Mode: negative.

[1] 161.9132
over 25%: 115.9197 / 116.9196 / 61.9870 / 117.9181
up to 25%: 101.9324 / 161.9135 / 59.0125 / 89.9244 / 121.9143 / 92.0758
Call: Likely inorganic or metal-containing ion. The spectrum may be mixed. Retention time: 12.1 min. Energy setting: 24.

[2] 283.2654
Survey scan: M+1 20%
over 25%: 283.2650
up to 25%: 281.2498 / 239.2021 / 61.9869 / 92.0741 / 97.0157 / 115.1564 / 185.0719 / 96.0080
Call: Composition C18H35O2-; not identified further. Possibly formed in the source. Retention time: 12.1 min. Energy setting: 24.

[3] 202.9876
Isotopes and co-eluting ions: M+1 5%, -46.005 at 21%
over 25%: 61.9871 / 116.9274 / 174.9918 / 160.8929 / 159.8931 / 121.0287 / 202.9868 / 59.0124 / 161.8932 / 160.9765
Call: Likely inorganic or metal-containing ion. This scan alone may not settle the call. Retention time: 12.3 min. Energy setting: 24.

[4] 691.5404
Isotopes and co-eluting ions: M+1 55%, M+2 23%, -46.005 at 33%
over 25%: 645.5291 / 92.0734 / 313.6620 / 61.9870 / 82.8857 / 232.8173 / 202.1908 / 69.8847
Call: Likely inorganic or metal-containing ion. Retention time: 12.3 min. Energy setting: 24.

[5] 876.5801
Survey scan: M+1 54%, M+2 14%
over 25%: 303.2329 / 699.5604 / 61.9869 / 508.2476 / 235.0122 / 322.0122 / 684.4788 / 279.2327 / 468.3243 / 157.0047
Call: Tentative composition C49H83NO10P-. Class: Glycerophospholipids. Retention time: 12.3 min. Energy setting: 24.
Peak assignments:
- 279.2327 C18H31O2-
- 303.2329 C20H31O2-
- 322.0122 C13H9NO7P-
- 468.3243 C26H47NO4P-
- 508.2476 C26H39NO7P-
- 684.4788 C41H67NO5P-
- 699.5604 C47H73NO3-•

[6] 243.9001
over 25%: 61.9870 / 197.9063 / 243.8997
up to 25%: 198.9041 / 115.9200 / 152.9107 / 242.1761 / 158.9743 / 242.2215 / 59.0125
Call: Likely inorganic or metal-containing ion. Retention time: 12.2 min. Energy setting: 24.

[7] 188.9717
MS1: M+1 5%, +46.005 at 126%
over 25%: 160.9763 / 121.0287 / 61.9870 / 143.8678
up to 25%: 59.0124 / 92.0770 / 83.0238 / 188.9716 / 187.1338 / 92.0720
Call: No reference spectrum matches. Formula: undetermined. Losses from the precursor: CO to 160.9763. Retention time: 12.3 min. Energy setting: 24.

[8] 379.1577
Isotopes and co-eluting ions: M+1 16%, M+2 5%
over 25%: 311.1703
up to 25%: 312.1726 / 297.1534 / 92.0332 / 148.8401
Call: Tentative composition C18H28NaO5S-. Another ion of the same compound would help confirm this. Retention time: 12.0 min. Energy setting: 24.

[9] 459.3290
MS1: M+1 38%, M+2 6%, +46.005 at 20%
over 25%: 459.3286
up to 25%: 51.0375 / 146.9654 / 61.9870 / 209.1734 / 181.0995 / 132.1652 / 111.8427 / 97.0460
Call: Tentative composition C32H43O2-. Possibly formed in the source. Retention time: 12.2 min. Energy setting: 24.

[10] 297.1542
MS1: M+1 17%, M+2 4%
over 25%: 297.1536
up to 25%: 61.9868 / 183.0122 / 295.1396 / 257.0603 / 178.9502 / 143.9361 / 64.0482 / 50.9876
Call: Composition C16H25O3S-; not identified further. This scan alone may not settle the call. Retention time: 12.3 min. Energy setting: 24.

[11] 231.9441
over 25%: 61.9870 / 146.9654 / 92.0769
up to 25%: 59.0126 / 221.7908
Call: Likely inorganic or metal-containing ion. Retention time: 12.0 min. Energy setting: 24.

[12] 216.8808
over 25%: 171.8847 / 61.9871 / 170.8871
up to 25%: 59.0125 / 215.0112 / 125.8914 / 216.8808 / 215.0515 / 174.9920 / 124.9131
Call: Likely inorganic or metal-containing ion. Retention time: 12.3 min. Energy setting: 24.

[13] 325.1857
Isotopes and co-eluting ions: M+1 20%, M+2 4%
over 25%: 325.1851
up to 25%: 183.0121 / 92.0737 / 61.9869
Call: Composition C18H29O3S-; not identified further. This scan alone may not settle the call. Retention time: 12.3 min. Energy setting: 24.
Peak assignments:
- 183.0121 C8H7O3S-
- 325.1851 C18H29O3S- (precursor)

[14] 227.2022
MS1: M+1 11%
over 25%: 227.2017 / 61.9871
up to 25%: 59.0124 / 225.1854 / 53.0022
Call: Composition C14H27O2-; not identified further. Possibly formed in the source. Retention time: 12.2 min. Energy setting: 24.

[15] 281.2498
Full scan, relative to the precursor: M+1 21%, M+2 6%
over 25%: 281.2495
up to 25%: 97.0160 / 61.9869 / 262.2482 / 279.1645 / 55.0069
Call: Tentative composition C18H33O2-. Retention time: 12.2 min. Energy setting: 24.

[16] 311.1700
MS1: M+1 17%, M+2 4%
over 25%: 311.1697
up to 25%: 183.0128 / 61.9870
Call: Composition C17H27O3S-; not identified further. Class: Benzene and substituted derivatives. This scan alone may not settle the call. Retention time: 12.1 min. Energy setting: 24.
Peak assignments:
- 183.0128 C8H7O3S-
- 311.1697 C17H27O3S- (precursor)

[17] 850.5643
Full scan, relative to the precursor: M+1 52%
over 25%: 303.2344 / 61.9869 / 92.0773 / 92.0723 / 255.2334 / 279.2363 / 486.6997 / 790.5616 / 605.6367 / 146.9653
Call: Tentative composition C47H81NO10P-. Retention time: 12.3 min. Energy setting: 24.

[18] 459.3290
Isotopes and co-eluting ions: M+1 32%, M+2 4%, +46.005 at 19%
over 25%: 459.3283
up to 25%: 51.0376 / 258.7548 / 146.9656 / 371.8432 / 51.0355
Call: Tentative composition C32H43O2-. Possibly formed in the source. Retention time: 12.0 min. Energy setting: 24.

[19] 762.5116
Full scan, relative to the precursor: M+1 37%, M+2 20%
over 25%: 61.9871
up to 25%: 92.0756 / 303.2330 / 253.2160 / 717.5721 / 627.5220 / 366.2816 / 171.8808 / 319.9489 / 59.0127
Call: Composition C43H73NO8P-; not identified further. This scan alone may not settle the call. Retention time: 12.3 min. Energy setting: 24.

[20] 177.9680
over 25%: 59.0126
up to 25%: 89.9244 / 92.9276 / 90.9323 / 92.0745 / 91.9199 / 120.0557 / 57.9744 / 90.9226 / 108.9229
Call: Likely inorganic or metal-containing ion. Retention time: 12.1 min. Energy setting: 24.

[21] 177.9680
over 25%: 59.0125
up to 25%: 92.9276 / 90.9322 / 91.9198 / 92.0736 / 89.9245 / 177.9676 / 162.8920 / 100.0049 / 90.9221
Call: Likely inorganic or metal-containing ion. Retention time: 12.3 min. Energy setting: 24.

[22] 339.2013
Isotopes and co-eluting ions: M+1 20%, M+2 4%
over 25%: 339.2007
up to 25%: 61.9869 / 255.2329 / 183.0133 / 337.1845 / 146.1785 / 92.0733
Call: Tentative composition C19H31O3S-. Retention time: 12.3 min. Energy setting: 24.

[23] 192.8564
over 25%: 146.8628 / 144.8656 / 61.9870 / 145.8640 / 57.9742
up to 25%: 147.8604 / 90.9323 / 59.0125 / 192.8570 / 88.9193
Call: Likely inorganic or metal-containing ion. The spectrum may be mixed. Retention time: 12.2 min. Energy setting: 24.

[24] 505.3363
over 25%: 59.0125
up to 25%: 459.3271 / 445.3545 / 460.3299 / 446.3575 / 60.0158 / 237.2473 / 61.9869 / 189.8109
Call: Composition C33H45O4-; not identified further. Possibly formed in the source. The spectrum may be mixed. Retention time: 12.2 min. Energy setting: 24.

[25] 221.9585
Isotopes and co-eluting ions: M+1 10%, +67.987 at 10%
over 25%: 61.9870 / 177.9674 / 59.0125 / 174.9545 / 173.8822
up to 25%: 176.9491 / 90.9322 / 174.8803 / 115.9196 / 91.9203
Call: Likely inorganic or metal-containing ion. Retention time: 12.0 min. Energy setting: 24.

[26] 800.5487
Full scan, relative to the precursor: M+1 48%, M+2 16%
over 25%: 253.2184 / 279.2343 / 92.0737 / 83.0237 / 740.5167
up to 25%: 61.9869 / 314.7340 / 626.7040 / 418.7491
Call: Composition C43H79NO10P-; not identified further. This scan alone may not settle the call. Retention time: 12.2 min. Energy setting: 24.
Peak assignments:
- 253.2184 C16H29O2-

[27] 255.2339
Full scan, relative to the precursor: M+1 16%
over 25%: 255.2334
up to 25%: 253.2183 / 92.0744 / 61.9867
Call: Tentative composition C16H31O2-. Retention time: 12.2 min. Energy setting: 24.

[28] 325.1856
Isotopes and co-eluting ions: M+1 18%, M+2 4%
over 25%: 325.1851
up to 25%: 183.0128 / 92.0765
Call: Likely formula C18H30O3S ([M-H]-, ion C18H29O3S-). Class: Benzene and substituted derivatives. This scan alone may not settle the call. Retention time: 12.1 min. Energy setting: 24.
Chance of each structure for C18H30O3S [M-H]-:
- Dodecylbenzenesulfonic acid, CCCCCCCCCCCCc1ccc(S(=O)(=O)O)cc1 0.21
- 4-dodecan-3-ylbenzenesulfonic acid, CCCCCCCCCC(CC)c1ccc(S(=O)(=O)O)cc1 0.09
- 2-dodecylbenzenesulfonic acid, CCCCCCCCCCCCc1ccccc1S(=O)(=O)O 0.09
- 3-dodecylbenzenesulfonic acid, CCCCCCCCCCCCc1cccc(S(=O)(=O)O)c1 0.06
- 4-dodecan-2-ylbenzenesulfonic acid, CCCCCCCCCCC(C)c1ccc(S(=O)(=O)O)cc1 0.05
- none of these 0.50
Peak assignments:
- 183.0128 C8H7O3S-
- 325.1851 C18H29O3S- (precursor)

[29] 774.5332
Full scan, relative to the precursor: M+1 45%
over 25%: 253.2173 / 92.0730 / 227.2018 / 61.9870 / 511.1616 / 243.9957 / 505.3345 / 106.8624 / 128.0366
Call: Tentative composition C41H77NO10P-. Retention time: 12.0 min. Energy setting: 24.

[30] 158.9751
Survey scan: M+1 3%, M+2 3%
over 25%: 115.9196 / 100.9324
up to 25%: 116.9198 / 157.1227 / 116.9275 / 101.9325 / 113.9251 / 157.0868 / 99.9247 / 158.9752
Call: Likely inorganic or metal-containing ion. Retention time: 12.1 min. Energy setting: 24.

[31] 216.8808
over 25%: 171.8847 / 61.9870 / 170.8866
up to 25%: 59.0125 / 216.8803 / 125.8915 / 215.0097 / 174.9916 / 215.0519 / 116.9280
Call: Likely inorganic or metal-containing ion. Retention time: 12.1 min. Energy setting: 24.

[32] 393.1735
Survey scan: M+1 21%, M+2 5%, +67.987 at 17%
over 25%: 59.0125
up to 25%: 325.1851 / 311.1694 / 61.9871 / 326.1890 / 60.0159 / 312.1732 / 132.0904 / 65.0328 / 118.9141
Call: Tentative composition C19H30NaO5S-. Another ion of the same compound would help confirm this. Retention time: 12.2 min. Energy setting: 24.

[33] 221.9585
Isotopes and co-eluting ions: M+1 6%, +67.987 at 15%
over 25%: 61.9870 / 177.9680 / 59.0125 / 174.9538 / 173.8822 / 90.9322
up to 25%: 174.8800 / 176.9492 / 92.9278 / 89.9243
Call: Likely inorganic or metal-containing ion. Retention time: 12.2 min. Energy setting: 24.

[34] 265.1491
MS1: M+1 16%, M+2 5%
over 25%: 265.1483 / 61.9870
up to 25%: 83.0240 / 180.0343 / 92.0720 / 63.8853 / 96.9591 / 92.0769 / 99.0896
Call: Tentative composition C12H25O4S-. Retention time: 12.1 min. Energy setting: 24.

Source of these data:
Organism or sample type: Homo sapiens
Acquired on: Thermo Q Exactive Orbitrap
Sample: material: cultured cells; strain: mobilized peripheral blood CD34+ cells; group: mPB-CD34+; chromatography: Reversed phase; ACQUITY UPLC HSS T3 (150 x 2.1mm,1.8um)
Data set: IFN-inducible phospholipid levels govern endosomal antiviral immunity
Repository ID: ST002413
